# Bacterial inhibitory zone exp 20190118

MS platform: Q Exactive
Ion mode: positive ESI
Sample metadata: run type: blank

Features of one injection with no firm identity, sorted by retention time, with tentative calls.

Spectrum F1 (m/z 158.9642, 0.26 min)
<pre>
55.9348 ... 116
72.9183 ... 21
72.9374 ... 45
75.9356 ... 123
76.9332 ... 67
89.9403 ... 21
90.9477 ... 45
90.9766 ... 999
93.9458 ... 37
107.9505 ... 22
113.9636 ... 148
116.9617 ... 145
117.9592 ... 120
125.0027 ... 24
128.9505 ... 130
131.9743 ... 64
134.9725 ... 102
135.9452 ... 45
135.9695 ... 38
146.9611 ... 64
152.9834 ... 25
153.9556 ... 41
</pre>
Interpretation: Reads as inorganic or metal-containing ion. (p = 0.65)

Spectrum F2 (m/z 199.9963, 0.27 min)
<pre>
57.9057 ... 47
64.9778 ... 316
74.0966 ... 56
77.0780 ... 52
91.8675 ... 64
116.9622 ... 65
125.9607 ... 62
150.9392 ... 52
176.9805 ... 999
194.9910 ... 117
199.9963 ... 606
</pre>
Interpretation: Reads as inorganic or metal-containing ion. (p = 0.65)

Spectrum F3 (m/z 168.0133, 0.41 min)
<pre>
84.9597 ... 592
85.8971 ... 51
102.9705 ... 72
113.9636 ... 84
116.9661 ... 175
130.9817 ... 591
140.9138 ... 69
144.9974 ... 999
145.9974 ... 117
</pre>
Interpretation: Reads as inorganic or metal-containing ion. (p = 0.80)
